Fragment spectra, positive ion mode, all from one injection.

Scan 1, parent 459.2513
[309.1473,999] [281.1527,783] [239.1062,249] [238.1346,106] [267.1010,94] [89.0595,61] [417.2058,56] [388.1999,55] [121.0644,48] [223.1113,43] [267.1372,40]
C30H35O4+; most likely C30H34O4 as [M+H]+. No structure assigned. Class: Prenol lipids. It comes off at 328 s.
Annotated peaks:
417.2058: C27H29O4+ loss of C3H6
309.1473: C20H21O3+
281.1527: C19H21O2+
267.1372: C18H19O2+
267.1010: C17H15O3+
239.1062: C16H15O2+
238.1346: C17H18O+•
223.1113: C16H15O+
121.0644: C8H9O+

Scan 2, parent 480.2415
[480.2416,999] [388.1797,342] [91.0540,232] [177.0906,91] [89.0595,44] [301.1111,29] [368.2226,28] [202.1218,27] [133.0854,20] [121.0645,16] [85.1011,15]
Ranked ion formulas (unconfirmed): C21H38NO11+ (89% of fragment height). Assuming C21H38NO11+: fragment formulas: 388.1797 C14H30NO11+, 301.1111 C10H21O10+, 202.1218 C13H16NO+, 177.0906 C11H13O2+, 133.0854 C6H13O3+, 121.0645 C8H9O+, 91.0540 C7H7+, 89.0595 C4H9O2+, 85.1011 C6H13+. It comes off at 329 s.

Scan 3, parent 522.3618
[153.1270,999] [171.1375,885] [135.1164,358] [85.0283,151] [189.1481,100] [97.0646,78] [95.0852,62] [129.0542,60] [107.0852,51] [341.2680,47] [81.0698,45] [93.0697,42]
Likely Rha-C10-C10, CCCCCCCC(CC(=O)O)OC(=O)CC(CCCCCCC)OC1OC(C)C(O)C(O)C1O or a close isomer (C26H48O9, [M+NH4]+). Class: Fatty Acyls. It comes off at 332 s.
Annotated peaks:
341.2680: C20H37O4+
189.1481: C10H21O3+
171.1375: C10H19O2+
153.1270: C10H17O+
135.1164: C10H15+
129.0542: C6H9O3+
107.0852: C8H11+
97.0646: C6H9O+
95.0852: C7H11+
93.0697: C7H9+
85.0283: C4H5O2+
81.0698: C6H9+
Ranked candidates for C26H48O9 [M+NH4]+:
Rha-C10-C10, CCCCCCCC(CC(=O)O)OC(=O)CC(CCCCCCC)OC1OC(C)C(O)C(O)C1O 0.76
other 0.24

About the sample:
Species: Homo sapiens
Instrument: Q Exactive
Sample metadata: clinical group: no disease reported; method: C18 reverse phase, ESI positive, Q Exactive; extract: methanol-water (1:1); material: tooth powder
Project: phase2 1000 teeth
